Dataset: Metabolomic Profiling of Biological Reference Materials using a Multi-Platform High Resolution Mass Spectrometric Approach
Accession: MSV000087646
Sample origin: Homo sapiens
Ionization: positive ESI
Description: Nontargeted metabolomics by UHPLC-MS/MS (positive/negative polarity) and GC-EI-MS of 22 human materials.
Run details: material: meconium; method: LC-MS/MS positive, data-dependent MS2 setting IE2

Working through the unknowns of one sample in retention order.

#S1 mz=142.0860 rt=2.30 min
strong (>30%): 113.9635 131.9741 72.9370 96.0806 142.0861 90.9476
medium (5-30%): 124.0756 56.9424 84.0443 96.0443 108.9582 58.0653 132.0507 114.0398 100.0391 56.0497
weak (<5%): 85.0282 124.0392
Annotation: Tentative composition C7H12NO2+. Some main peaks are unassigned, so the spectrum may be mixed.

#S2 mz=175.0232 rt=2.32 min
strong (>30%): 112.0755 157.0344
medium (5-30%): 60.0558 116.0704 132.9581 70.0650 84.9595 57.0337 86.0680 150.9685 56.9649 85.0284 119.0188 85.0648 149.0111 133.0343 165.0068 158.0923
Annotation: Low-mass fragments fit 85.0284 C4H5O2+, 57.0337 C3H5O+.

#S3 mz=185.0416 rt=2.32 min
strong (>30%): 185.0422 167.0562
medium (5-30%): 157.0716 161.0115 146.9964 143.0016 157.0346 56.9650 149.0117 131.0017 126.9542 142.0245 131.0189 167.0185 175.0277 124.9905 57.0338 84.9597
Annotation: Tentative composition C6H10NaO5+. A better scan would help confirm this. Some main peaks are unassigned, so the spectrum may be mixed.

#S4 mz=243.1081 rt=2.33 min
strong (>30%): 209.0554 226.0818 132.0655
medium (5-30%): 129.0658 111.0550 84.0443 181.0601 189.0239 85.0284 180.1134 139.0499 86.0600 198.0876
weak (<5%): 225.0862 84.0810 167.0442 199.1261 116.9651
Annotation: Ion formula C9H15N4O4+; adduct and structure open. Confidence 0.99.
Assigned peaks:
84.0443 = C4H6NO+
84.0810 = C5H10N+
85.0284 = C4H5O2+
86.0600 = C4H8NO+
111.0550 = C5H7N2O+
129.0658 = C5H9N2O2+
132.0655 = C5H10NO3+
139.0499 = C6H7N2O2+
181.0601 = C8H9N2O3+ (CH6N2O lost)
198.0876 = C8H12N3O3+ (CH3NO lost)
226.0818 = C9H12N3O4+ (NH3 lost)

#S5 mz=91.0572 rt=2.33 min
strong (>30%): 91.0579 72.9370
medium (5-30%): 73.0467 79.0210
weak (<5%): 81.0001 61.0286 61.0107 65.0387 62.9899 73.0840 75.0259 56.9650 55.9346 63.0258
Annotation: Neutral losses: H2O to 73.0467.

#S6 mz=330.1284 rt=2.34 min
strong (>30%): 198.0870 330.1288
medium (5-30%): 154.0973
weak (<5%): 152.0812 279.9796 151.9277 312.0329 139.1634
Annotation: Tentative composition C13H20N3O7+. Confidence 0.68.
Assigned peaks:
154.0973 = C7H12N3O+
198.0870 = C8H12N3O3+
330.1288 = C13H20N3O7+ precursor

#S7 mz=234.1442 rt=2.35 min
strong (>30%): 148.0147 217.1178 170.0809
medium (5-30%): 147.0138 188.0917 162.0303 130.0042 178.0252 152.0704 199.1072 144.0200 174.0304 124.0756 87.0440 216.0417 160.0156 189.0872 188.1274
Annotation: Ion formula C9H20N3O4+; adduct and structure open. A better scan would help confirm this.

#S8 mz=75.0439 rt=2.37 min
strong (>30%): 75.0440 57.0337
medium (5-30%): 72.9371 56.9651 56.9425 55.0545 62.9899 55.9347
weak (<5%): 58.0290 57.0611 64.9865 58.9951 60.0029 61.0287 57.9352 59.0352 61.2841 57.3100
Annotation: Ion C3H7O2+, likely [M+H]+ of C3H6O2; structure open. Confidence 0.99.
Assigned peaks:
57.0337 = C3H5O+ (H2O lost)
75.0440 = C3H7O2+ precursor
Ranked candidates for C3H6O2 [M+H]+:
Hydroxyacetone, CC(=O)CO 0.30
Reuterin, O=CCCO 0.14
propionate, CCC(=O)O 0.10
oxido(propylidene)oxidanium, CCC=[O+][O-] 0.05
oxetan-2-ol, OC1CCO1 0.04
none of these 0.37

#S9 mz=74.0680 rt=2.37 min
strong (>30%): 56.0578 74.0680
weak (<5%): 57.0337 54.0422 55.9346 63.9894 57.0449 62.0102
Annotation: Ion formula C4H9O+; adduct and structure open. What was isolated is the M+1 isotope of that ion.

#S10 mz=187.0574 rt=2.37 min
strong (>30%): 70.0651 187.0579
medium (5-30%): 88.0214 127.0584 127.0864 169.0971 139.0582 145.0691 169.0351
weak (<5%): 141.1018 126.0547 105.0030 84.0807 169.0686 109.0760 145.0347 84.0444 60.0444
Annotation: No confident match or formula.

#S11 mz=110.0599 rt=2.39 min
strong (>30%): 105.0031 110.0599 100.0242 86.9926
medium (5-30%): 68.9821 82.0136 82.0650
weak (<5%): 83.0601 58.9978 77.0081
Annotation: Ion formula C6H8NO+; adduct and structure open. A better scan would help confirm this. Some main peaks are unassigned, so the spectrum may be mixed.

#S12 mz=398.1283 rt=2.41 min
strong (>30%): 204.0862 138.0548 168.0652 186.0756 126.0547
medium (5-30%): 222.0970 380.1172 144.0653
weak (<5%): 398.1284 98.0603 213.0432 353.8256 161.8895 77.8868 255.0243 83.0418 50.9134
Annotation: Tentatively beta-GlcpA-(1->3)-GalpNAc, CC(=O)NC1C(O)OC(CO)C(O)C1OC1OC(C(=O)O)C(O)C(O)C1O or a related isomer (C14H23NO12, [M+H]+). Confidence 0.57.
Assigned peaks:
126.0547 = C6H8NO2+
138.0548 = C7H8NO2+
144.0653 = C6H10NO3+
168.0652 = C8H10NO3+
186.0756 = C8H12NO4+
204.0862 = C8H14NO5+
222.0970 = C8H16NO6+
380.1172 = C14H22NO11+ (H2O lost)
398.1284 = C14H24NO12+ precursor
Ranked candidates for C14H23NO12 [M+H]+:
beta-GlcpA-(1->3)-GalpNAc, CC(=O)NC1C(O)OC(CO)C(O)C1OC1OC(C(=O)O)C(O)C(O)C1O 0.57
alpha-GlcNAc-(1->4)-GlcA, CC(=O)NC1C(OC2C(C(=O)O)OC(O)C(O)C2O)OC(CO)C(O)C1O 0.04
none of these 0.39

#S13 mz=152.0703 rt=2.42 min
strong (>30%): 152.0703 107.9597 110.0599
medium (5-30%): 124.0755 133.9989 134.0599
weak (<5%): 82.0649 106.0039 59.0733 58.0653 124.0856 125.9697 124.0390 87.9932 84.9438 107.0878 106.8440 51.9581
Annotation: Ion formula C8H10NO2+; adduct and structure open. A better scan would help confirm this.

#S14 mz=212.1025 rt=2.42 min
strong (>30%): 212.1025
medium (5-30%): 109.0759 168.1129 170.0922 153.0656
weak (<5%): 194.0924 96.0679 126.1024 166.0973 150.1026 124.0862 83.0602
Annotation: Likely N-Acetyl-3-methylhistidine, CC(=O)NC(Cc1cncn1C)C(=O)O (C9H13N3O3, [M+H]+). Confidence 0.71.
Assigned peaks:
109.0759 = C6H9N2+
126.1024 = C6H12N3+ (C3H2O3 lost)
153.0656 = C7H9N2O2+ (C2H5NO lost)
166.0973 = C8H12N3O+ (CH2O2 lost)
168.1129 = C8H14N3O+ (CO2 lost)
170.0922 = C7H12N3O2+ (C2H2O lost)
194.0924 = C9H12N3O2+ (H2O lost)
212.1025 = C9H14N3O3+ precursor
Ranked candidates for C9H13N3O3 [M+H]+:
N-Acetyl-3-methylhistidine, CC(=O)NC(Cc1cncn1C)C(=O)O 0.71
N-Acetyl-1-methyl-histidine, CC(=O)NC(Cc1cn(C)cn1)C(=O)O 0.07
none of these 0.22

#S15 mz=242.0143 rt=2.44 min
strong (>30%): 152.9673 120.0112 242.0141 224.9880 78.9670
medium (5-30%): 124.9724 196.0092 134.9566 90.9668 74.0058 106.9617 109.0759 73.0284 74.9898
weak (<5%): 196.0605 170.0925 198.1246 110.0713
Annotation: Likely 3-Mercaptolactate-cysteine disulfide, NC(CSSCC(O)C(=O)O)C(=O)O (C6H11NO5S2, [M+H]+). Confidence 0.74.
Assigned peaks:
73.0284 = C3H5O2+
74.0058 = C2H4NS+
74.9898 = C2H3OS+
78.9670 = CH3S2+
90.9668 = C2H3S2+
106.9617 = C2H3OS2+
120.0112 = C3H6NO2S+
124.9724 = C2H5O2S2+
134.9566 = C3H3O2S2+
152.9673 = C3H5O3S2+ (C3H7NO2 lost)
196.0092 = C5H10NO3S2+ (CH2O2 lost)
224.9880 = C6H9O5S2+ (NH3 lost)
242.0141 = C6H12NO5S2+ precursor
Ranked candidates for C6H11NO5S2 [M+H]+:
3-Mercaptolactate-cysteine disulfide, NC(CSSCC(O)C(=O)O)C(=O)O 0.74
none of these 0.26

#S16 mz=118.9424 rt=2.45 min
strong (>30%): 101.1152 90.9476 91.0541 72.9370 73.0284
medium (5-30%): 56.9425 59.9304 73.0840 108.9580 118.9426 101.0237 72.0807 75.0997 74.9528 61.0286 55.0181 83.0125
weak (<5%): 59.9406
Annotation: Likely inorganic or metal-containing ion. Confidence 0.80.

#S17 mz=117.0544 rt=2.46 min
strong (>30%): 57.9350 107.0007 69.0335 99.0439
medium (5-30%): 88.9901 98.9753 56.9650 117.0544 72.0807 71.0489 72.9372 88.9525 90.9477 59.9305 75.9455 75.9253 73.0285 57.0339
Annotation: Ion C5H9O3+, likely [M+H]+ of C5H8O3; structure open.

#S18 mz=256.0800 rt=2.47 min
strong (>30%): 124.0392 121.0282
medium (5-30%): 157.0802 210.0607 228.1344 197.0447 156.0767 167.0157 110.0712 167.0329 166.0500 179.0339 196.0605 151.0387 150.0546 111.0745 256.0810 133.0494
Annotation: [M+H]+ of C11H13NO6; best candidate, uncertain: ribosylnicotinic acid, O=C([O-])c1ccc[n+](C2OC(CO)C(O)C2O)c1. A better scan would help confirm this. Confidence 0.57.
Assigned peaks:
121.0282 = C7H5O2+
124.0392 = C6H6NO2+
133.0494 = C5H9O4+
150.0546 = C8H8NO2+
151.0387 = C8H7O3+
166.0500 = C8H8NO3+ (C3H6O3 lost)
167.0329 = C8H7O4+ (C3H7NO2 lost)
179.0339 = C9H7O4+ (C2H7NO2 lost)
196.0605 = C9H10NO4+ (C2H4O2 lost)
197.0447 = C9H9O5+ (C2H5NO lost)
256.0810 = C11H14NO6+ precursor
Ranked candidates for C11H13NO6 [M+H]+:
ribosylnicotinic acid, O=C([O-])c1ccc[n+](C2OC(CO)C(O)C2O)c1 0.57
O=C([O-])c1ccc[n+](C2OCC(O)C(O)C2O)c1 0.03
none of these 0.40

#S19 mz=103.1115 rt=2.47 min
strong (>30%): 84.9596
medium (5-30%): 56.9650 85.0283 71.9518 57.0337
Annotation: Ion C6H15O+, likely [M+H]+ of C6H14O; structure open. Some main peaks are unassigned, so the spectrum may be mixed.

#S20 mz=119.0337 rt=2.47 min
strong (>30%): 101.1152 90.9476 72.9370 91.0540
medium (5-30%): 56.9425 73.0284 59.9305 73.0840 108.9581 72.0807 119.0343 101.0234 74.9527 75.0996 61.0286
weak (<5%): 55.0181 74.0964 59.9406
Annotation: Ion C4H7O4+, likely [M+H]+ of C4H6O4; structure open.

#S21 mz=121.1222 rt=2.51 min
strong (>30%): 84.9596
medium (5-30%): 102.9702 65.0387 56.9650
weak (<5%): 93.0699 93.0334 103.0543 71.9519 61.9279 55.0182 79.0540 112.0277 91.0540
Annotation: Ion formula C6H17O2+; adduct and structure open. This ion alone may not settle the call. Some main peaks are unassigned, so the spectrum may be mixed.

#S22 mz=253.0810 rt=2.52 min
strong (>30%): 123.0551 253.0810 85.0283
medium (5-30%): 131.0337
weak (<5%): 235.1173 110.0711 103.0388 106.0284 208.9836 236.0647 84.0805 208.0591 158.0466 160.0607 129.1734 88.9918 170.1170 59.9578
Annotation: Ion C11H13N2O5+, likely [M]+ of C11H13N2O5; structure open. Confidence 0.89.
Assigned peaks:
85.0283 = C4H5O2+
123.0551 = C6H7N2O+
131.0337 = C5H7O4+
253.0810 = C11H13N2O5+ precursor
Ranked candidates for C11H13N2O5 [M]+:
NC(=O)c1ccc[n+](C(CCC(=O)O)C(=O)O)c1 (in silico) 0.17
none of these 0.83

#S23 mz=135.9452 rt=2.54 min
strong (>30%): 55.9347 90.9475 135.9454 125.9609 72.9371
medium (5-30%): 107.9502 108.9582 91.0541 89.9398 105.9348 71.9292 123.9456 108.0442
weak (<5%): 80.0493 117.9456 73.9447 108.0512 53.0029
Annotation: Likely inorganic or metal-containing ion. Confidence 0.80.

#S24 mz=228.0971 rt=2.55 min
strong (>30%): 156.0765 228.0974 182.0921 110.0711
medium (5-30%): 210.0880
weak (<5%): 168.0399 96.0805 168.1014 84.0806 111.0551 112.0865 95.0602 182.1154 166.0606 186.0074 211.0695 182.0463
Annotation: [M+H]+ of C9H13N3O4; probably 2-(1-carboxyethylamino)-3-(1H-imidazol-5-yl)propanoic acid, CC(NC(Cc1cnc[nH]1)C(=O)O)C(=O)O or a near isomer. Confidence 0.81.
Assigned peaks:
110.0711 = C5H8N3+
156.0765 = C6H10N3O2+ (C3H4O2 lost)
168.0399 = C6H6N3O3+ (C3H8O lost)
182.0921 = C8H12N3O2+ (CH2O2 lost)
210.0880 = C9H12N3O3+ (H2O lost)
228.0974 = C9H14N3O4+ precursor

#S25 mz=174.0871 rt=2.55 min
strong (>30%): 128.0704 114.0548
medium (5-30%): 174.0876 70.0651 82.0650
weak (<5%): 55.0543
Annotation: Ion C6H12N3O3+, likely [M+H]+ of C6H11N3O3; structure open.
